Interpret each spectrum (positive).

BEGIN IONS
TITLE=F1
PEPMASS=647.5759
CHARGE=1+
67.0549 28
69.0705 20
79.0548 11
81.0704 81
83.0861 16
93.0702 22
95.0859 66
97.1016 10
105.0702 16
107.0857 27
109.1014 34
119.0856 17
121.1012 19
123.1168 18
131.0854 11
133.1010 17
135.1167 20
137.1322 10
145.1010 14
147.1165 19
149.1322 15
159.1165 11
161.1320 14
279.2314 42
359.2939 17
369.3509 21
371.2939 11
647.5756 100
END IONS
A weak lead: CE 18:3, C45H74O2, [M+H]+. Estimated probability 0.58. Observed at 1028 s.
Annotated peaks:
  67.0549 = C5H7+
  69.0705 = C5H9+
  79.0548 = C6H7+
  81.0704 = C6H9+
  83.0861 = C6H11+
  93.0702 = C7H9+
  95.0859 = C7H11+
  97.1016 = C7H13+
  105.0702 = C8H9+
  107.0857 = C8H11+
  109.1014 = C8H13+
  119.0856 = C9H11+
  121.1012 = C9H13+
  123.1168 = C9H15+
  131.0854 = C10H11+
  133.1010 = C10H13+
  135.1167 = C10H15+
  137.1322 = C10H17+
  145.1010 = C11H13+
  147.1165 = C11H15+
  149.1322 = C11H17+
  159.1165 = C12H15+
  161.1320 = C12H17+
  647.5756 = C45H75O2+ (precursor)

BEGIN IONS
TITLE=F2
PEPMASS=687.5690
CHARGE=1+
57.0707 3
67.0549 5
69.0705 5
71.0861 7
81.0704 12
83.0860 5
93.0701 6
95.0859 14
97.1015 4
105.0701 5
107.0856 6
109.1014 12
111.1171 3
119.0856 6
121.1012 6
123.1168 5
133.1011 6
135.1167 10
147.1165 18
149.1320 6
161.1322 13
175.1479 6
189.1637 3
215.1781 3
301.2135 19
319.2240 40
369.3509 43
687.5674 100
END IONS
Ion formula probably C45H76NaO3+. Estimated probability 0.57. Observed at 1029 s.
Annotated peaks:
  57.0707 = C4H9+
  67.0549 = C5H7+
  69.0705 = C5H9+
  71.0861 = C5H11+
  81.0704 = C6H9+
  83.0860 = C6H11+
  93.0701 = C7H9+
  95.0859 = C7H11+
  97.1015 = C7H13+
  105.0701 = C8H9+
  107.0856 = C8H11+
  109.1014 = C8H13+
  111.1171 = C8H15+
  119.0856 = C9H11+
  121.1012 = C9H13+
  123.1168 = C9H15+
  133.1011 = C10H13+
  135.1167 = C10H15+
  147.1165 = C11H15+
  149.1320 = C11H17+
  161.1322 = C12H17+
  175.1479 = C13H19+
  189.1637 = C14H21+
  687.5674 = C45H76NaO3+ (precursor)

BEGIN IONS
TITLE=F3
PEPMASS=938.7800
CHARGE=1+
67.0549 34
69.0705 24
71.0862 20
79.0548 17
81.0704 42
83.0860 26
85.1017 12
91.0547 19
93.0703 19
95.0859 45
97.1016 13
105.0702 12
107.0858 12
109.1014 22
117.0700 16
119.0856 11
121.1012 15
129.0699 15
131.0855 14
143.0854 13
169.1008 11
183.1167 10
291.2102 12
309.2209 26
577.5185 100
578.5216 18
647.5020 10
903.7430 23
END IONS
Ion formula probably C57H105NNaO7+. This ion alone may not settle the call. Estimated probability 0.83. Observed at 1030 s.
Annotated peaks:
  67.0549 = C5H7+
  69.0705 = C5H9+
  71.0862 = C5H11+
  79.0548 = C6H7+
  81.0704 = C6H9+
  83.0860 = C6H11+
  85.1017 = C6H13+
  91.0547 = C7H7+
  93.0703 = C7H9+
  95.0859 = C7H11+
  97.1016 = C7H13+
  105.0702 = C8H9+
  107.0858 = C8H11+
  109.1014 = C8H13+
  117.0700 = C9H9+
  119.0856 = C9H11+
  121.1012 = C9H13+
  129.0699 = C10H9+
  131.0855 = C10H11+
  143.0854 = C11H11+
  169.1008 = C13H13+
  183.1167 = C14H15+

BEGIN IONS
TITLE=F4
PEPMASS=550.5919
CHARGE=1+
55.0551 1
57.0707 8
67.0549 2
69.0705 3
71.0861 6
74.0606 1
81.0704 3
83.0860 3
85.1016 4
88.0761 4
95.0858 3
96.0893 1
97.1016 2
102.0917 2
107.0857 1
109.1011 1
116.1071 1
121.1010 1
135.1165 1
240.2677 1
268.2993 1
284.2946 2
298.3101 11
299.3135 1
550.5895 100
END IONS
Small ions: 121.1010 C9H13+, 116.1071 C6H14NO+, 109.1011 C8H13+, 107.0857 C8H11+, 102.0917 C5H12NO+, 97.1016 C7H13+, 95.0858 C7H11+, 88.0761 C4H10NO+, 85.1016 C6H13+, 83.0860 C6H11+, 81.0704 C6H9+, 74.0606 C3H8NO+, 71.0861 C5H11+, 69.0705 C5H9+, 67.0549 C5H7+. No formula scored well. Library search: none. Observed at 1032 s.

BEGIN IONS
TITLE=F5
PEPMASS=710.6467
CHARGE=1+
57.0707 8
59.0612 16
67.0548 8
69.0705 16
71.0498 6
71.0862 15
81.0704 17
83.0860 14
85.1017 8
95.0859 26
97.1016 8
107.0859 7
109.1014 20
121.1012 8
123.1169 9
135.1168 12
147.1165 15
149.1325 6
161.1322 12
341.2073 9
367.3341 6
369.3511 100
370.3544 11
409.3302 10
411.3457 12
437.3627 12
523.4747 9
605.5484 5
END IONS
Ion formula probably C47H84NO3+. Observed at 1033 s.

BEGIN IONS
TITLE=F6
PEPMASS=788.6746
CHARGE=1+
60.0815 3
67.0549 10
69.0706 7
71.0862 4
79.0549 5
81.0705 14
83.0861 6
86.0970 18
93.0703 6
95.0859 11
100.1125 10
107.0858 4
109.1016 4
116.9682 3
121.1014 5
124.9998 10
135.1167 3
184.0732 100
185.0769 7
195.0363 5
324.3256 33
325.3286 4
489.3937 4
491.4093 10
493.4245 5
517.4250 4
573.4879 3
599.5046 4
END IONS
Small ions: 100.1125 C6H14N+, 95.0859 C7H11+, 93.0703 C7H9+, 86.0970 C5H12N+, 83.0861 C6H11+, 81.0705 C6H9+, 69.0706 C5H9+, 67.0549 C5H7+. No formula scored well. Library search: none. Observed at 1033 s.

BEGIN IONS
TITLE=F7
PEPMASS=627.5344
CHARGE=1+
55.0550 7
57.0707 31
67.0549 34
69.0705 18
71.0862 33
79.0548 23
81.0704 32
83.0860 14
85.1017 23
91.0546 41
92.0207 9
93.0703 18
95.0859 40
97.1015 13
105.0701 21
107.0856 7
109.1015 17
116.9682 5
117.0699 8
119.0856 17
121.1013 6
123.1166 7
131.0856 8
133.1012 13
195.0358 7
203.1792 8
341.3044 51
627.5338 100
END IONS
Ion formula probably C41H71O4+. Estimated probability 0.51. Observed at 1033 s.
Annotated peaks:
  55.0550 = C4H7+
  57.0707 = C4H9+
  67.0549 = C5H7+
  69.0705 = C5H9+
  71.0862 = C5H11+
  79.0548 = C6H7+
  81.0704 = C6H9+
  83.0860 = C6H11+
  85.1017 = C6H13+
  91.0546 = C7H7+
  93.0703 = C7H9+
  95.0859 = C7H11+
  97.1015 = C7H13+
  105.0701 = C8H9+
  107.0856 = C8H11+
  109.1015 = C8H13+
  117.0699 = C9H9+
  119.0856 = C9H11+
  121.1013 = C9H13+
  123.1166 = C9H15+
  131.0856 = C10H11+
  133.1012 = C10H13+
  203.1792 = C15H23+
  627.5338 = C41H71O4+ (precursor)

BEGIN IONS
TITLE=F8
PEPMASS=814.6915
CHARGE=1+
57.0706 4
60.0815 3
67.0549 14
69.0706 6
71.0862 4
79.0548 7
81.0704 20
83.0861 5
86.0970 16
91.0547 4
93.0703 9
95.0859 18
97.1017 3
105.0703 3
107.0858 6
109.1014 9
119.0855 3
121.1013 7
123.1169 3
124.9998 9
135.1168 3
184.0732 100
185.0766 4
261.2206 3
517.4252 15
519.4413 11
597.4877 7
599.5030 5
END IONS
Small ions: 121.1013 C9H13+, 109.1014 C8H13+, 107.0858 C8H11+, 95.0859 C7H11+, 93.0703 C7H9+, 86.0970 C5H12N+, 81.0704 C6H9+, 79.0548 C6H7+, 69.0706 C5H9+, 67.0549 C5H7+. No formula scored well. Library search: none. Observed at 1035 s.

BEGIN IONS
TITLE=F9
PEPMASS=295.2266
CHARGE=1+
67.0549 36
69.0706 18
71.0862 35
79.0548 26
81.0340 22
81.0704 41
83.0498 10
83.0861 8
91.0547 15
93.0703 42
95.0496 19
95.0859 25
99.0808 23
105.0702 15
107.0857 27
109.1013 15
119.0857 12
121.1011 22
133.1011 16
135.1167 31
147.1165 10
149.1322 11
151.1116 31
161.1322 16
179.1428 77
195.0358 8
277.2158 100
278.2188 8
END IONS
The ion is C18H31O3+. Estimated probability 1.00. Observed at 1035 s.
Annotated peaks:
  67.0549 = C5H7+
  69.0706 = C5H9+
  71.0862 = C5H11+
  79.0548 = C6H7+
  81.0340 = C5H5O+
  81.0704 = C6H9+
  83.0498 = C5H7O+
  83.0861 = C6H11+
  91.0547 = C7H7+
  93.0703 = C7H9+
  95.0496 = C6H7O+
  95.0859 = C7H11+
  99.0808 = C6H11O+
  105.0702 = C8H9+
  107.0857 = C8H11+
  109.1013 = C8H13+
  119.0857 = C9H11+
  121.1011 = C9H13+
  133.1011 = C10H13+
  135.1167 = C10H15+
  147.1165 = C11H15+
  149.1322 = C11H17+
  151.1116 = C10H15O+
  161.1322 = C12H17+
  179.1428 = C12H19O+

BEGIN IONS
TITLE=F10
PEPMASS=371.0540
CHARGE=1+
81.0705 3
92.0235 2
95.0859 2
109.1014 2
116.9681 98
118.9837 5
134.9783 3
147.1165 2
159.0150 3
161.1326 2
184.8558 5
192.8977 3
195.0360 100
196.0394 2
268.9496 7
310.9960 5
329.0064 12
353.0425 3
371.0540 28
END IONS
Likely metal adduct ion. Estimated probability 0.78. Observed at 1036 s.

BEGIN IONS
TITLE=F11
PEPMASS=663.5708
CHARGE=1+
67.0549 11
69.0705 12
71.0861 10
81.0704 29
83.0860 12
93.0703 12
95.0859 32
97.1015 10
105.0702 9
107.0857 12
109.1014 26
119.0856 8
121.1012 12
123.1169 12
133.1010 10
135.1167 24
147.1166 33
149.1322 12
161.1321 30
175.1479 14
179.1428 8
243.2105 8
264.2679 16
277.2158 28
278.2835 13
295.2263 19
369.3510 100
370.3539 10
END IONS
The ion is C45H75O3+. Estimated probability 0.92. Observed at 1036 s.
Annotated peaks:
  67.0549 = C5H7+
  69.0705 = C5H9+
  71.0861 = C5H11+
  81.0704 = C6H9+
  83.0860 = C6H11+
  93.0703 = C7H9+
  95.0859 = C7H11+
  97.1015 = C7H13+
  105.0702 = C8H9+
  107.0857 = C8H11+
  109.1014 = C8H13+
  119.0856 = C9H11+
  121.1012 = C9H13+
  123.1169 = C9H15+
  133.1010 = C10H13+
  135.1167 = C10H15+
  147.1166 = C11H15+
  149.1322 = C11H17+
  161.1321 = C12H17+
  175.1479 = C13H19+
  179.1428 = C12H19O+
  243.2105 = C18H27+

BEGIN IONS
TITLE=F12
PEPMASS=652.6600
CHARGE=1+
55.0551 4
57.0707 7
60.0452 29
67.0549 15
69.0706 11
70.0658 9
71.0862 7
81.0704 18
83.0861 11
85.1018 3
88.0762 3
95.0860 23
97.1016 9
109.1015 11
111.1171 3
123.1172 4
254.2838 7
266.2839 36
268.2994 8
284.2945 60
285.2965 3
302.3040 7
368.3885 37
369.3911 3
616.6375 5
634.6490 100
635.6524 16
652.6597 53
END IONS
Likely the lipid Cer 42:0;O2 (C42H85NO3, [M+H]+). Estimated probability 0.72. Observed at 1037 s.
Annotated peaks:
  55.0551 = C4H7+
  57.0707 = C4H9+
  60.0452 = C2H6NO+
  67.0549 = C5H7+
  69.0706 = C5H9+
  70.0658 = C4H8N+
  71.0862 = C5H11+
  81.0704 = C6H9+
  83.0861 = C6H11+
  95.0860 = C7H11+
  97.1016 = C7H13+
  109.1015 = C8H13+
  266.2839 = C18H36N+
  368.3885 = C24H50NO+
  634.6490 = C42H84NO2+ (H2O lost)
  652.6597 = C42H86NO3+ (precursor)

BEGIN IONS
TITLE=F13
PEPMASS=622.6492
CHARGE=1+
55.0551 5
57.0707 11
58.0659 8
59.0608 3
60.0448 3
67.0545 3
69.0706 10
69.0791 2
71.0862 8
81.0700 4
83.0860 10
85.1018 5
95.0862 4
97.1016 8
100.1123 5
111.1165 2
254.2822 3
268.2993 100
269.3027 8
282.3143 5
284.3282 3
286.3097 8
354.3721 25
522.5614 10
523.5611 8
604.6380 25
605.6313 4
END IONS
Likely formula C41H83NO2 ([M+H]+, ion C41H84NO2+). Observed at 1038 s.

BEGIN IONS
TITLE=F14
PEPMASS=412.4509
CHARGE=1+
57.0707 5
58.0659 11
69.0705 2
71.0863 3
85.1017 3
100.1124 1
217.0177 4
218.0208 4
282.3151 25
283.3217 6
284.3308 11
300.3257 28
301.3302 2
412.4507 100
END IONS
Likely formula C27H58NO ([M]+, ion C27H58NO+). Observed at 1039 s.

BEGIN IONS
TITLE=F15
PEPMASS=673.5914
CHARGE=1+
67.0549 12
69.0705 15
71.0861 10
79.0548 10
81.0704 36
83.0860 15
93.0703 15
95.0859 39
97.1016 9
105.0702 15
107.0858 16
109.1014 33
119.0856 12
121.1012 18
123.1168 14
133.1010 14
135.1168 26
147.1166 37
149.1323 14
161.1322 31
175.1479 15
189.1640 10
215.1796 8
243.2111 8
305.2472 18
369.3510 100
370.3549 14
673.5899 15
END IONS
The ion is C47H77O2+. Estimated probability 0.92. Observed at 1039 s.
Annotated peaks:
  67.0549 = C5H7+
  69.0705 = C5H9+
  71.0861 = C5H11+
  79.0548 = C6H7+
  81.0704 = C6H9+
  83.0860 = C6H11+
  93.0703 = C7H9+
  95.0859 = C7H11+
  97.1016 = C7H13+
  105.0702 = C8H9+
  107.0858 = C8H11+
  109.1014 = C8H13+
  119.0856 = C9H11+
  121.1012 = C9H13+
  123.1168 = C9H15+
  133.1010 = C10H13+
  135.1168 = C10H15+
  147.1166 = C11H15+
  149.1323 = C11H17+
  161.1322 = C12H17+
  175.1479 = C13H19+
  189.1640 = C14H21+
  215.1796 = C16H23+
  243.2111 = C18H27+
  305.2472 = C20H33O2+
  673.5899 = C47H77O2+ (precursor)

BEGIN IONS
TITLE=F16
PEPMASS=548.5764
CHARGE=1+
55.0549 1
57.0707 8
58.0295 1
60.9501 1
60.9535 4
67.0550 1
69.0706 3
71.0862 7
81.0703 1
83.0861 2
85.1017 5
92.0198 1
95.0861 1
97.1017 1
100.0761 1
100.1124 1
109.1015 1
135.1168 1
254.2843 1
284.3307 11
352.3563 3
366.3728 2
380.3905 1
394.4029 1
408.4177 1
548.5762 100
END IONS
Likely formula C37H73NO ([M+H]+, ion C37H74NO+). Estimated probability 0.88. Observed at 1039 s.
Possible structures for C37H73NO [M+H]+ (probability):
  CCCCCCCCC=CCCCCCCCC(=O)N(C)CCCCCCCCCCCCCCCCCC (in silico) (0.07)
  CCCCCCCCC=CCCCCCCCC(=O)NCCCCCCCCCCCCCCCCCCC (in silico) (0.05)
  other (0.88)
Annotated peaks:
  55.0549 = C4H7+
  57.0707 = C4H9+
  58.0295 = C2H4NO+
  67.0550 = C5H7+
  69.0706 = C5H9+
  71.0862 = C5H11+
  81.0703 = C6H9+
  83.0861 = C6H11+
  85.1017 = C6H13+
  95.0861 = C7H11+
  97.1017 = C7H13+
  100.0761 = C5H10NO+
  100.1124 = C6H14N+
  109.1015 = C8H13+
  135.1168 = C10H15+
  254.2843 = C17H36N+
  366.3728 = C24H48NO+
  380.3905 = C25H50NO+
  548.5762 = C37H74NO+ (precursor)

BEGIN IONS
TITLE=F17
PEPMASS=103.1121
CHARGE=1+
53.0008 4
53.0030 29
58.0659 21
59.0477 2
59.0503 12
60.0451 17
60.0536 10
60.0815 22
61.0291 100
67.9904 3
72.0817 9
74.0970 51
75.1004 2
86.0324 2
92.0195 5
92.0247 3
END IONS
Small ions: 74.0970 C4H12N+. No formula scored well. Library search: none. Observed at 1039 s.

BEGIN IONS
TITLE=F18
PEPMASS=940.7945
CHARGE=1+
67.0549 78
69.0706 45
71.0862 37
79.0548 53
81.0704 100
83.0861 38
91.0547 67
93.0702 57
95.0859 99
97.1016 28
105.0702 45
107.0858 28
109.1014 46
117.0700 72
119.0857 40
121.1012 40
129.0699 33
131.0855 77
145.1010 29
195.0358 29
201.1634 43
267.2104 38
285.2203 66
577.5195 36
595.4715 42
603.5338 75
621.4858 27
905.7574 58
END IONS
Ion formula probably C57H107NNaO7+. This ion alone may not settle the call. Estimated probability 0.57. Observed at 1040 s.
Annotated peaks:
  67.0549 = C5H7+
  69.0706 = C5H9+
  71.0862 = C5H11+
  79.0548 = C6H7+
  81.0704 = C6H9+
  83.0861 = C6H11+
  91.0547 = C7H7+
  93.0702 = C7H9+
  95.0859 = C7H11+
  97.1016 = C7H13+
  105.0702 = C8H9+
  107.0858 = C8H11+
  109.1014 = C8H13+
  117.0700 = C9H9+
  119.0857 = C9H11+
  121.1012 = C9H13+
  129.0699 = C10H9+
  131.0855 = C10H11+
  145.1010 = C11H13+
  201.1634 = C15H21+
  267.2104 = C20H27+
  285.2203 = C18H30NaO+
  595.4715 = C37H64NaO4+
  603.5338 = C37H72NaO4+

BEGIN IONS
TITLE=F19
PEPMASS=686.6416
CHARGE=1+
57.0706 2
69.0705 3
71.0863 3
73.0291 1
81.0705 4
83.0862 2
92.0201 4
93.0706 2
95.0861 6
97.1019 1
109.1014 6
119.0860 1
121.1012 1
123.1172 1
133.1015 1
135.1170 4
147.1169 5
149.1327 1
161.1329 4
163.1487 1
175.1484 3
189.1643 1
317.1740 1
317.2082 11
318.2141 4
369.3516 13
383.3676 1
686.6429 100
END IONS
A weak lead: Cer 43:1;O2, C43H85NO3, [M+Na]+. This ion alone may not settle the call. Estimated probability 0.68. Observed at 1040 s.
Annotated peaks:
  57.0706 = C4H9+
  69.0705 = C5H9+
  71.0863 = C5H11+
  73.0291 = C3H5O2+
  81.0705 = C6H9+
  83.0862 = C6H11+
  93.0706 = C7H9+
  95.0861 = C7H11+
  97.1019 = C7H13+
  109.1014 = C8H13+
  119.0860 = C9H11+
  121.1012 = C9H13+
  123.1172 = C9H15+
  133.1015 = C10H13+
  135.1170 = C10H15+
  147.1169 = C11H15+
  149.1327 = C11H17+
  161.1329 = C12H17+
  163.1487 = C12H19+
  175.1484 = C13H19+
  189.1643 = C14H21+
  369.3516 = C27H45+
  686.6429 = C43H85NNaO3+ (precursor)

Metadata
Organism: Homo sapiens
MS platform: Q-Exactive MS
Study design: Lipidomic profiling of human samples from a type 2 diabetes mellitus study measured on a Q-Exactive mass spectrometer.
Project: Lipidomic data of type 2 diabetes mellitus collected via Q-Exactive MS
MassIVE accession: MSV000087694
